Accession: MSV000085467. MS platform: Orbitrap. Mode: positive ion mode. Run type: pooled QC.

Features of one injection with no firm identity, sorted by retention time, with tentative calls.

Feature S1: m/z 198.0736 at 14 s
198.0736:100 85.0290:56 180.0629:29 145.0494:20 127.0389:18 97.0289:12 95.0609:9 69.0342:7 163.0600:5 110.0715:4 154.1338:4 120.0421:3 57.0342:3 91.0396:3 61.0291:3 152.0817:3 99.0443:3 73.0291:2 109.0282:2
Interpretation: Precursor loses H2O to 180.0629. By mass alone: 95.0609 C5H7N2+, 85.0290 C4H5O2+, 69.0342 C4H5O+. Ranked ion formulas (unconfirmed): C7H13NNaO4+ 0.43. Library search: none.

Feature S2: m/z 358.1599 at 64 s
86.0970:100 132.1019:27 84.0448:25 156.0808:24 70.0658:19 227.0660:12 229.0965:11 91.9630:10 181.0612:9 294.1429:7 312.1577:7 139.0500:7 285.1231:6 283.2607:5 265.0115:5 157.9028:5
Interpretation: Assigned ions: 132.1019 C6H14NO2+, 86.0970 C5H12N+. C15H24N3O7+; most likely C15H23N3O7 as [M+H]+. No structure assigned.

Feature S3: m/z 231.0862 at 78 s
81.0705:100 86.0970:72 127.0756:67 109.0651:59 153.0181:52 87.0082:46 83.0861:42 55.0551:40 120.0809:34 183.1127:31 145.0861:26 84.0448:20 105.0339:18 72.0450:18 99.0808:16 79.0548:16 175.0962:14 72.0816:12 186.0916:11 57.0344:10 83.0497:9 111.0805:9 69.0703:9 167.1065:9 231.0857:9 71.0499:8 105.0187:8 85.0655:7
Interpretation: Precursor loses C3H2O3 to 145.0861, C6H8O6 to 55.0551. By mass alone: 127.0756 C7H11O2+, 109.0651 C7H9O+, 81.0705 C6H9+. No formula scored well. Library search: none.

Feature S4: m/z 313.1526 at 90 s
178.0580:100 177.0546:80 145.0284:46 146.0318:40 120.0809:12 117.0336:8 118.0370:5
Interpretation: By mass alone: 120.0809 C8H10N+. Ranked ion formulas (unconfirmed): C11H26N2O6P+ 0.42. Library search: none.

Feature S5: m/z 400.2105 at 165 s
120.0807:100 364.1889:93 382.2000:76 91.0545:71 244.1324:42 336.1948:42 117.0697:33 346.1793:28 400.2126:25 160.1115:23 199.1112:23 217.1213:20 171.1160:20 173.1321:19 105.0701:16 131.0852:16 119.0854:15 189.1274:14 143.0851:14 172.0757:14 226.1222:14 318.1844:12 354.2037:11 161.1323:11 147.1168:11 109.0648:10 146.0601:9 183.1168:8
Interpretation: Precursor loses H2O to 382.2000, 2 H2O to 364.1889, 3 H2O to 346.1793, CH2O2 + H2O to 336.1948. Assigned ions: 336.1948 C22H26NO2+, 120.0807 C8H10N+, 91.0545 C7H7+. C23H30NO5+; most likely C23H29NO5 as [M+H]+. No structure assigned.

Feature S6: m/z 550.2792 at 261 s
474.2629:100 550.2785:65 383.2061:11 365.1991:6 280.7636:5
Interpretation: C30H41NNaO7+; most likely C30H41NO7 as [M+Na]+. No structure assigned. A better scan would help confirm this.

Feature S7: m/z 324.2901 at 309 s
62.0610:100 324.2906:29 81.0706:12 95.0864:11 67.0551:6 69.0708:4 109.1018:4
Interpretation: Ion formula probably C20H38NO2+. This spectrum alone may not be enough to confirm it.

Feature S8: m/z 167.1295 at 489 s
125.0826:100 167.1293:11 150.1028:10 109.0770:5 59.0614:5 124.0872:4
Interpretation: Precursor loses NH3 to 150.1028, C3H6 to 125.0826. Fragments: 150.1028 C8H12N3+, 125.0826 C5H9N4+, 124.0872 C6H10N3+, 109.0770 C6H9N2+, 59.0614 C2H7N2+. C8H15N4+; most likely C8H14N4 as [M+H]+. No structure assigned.
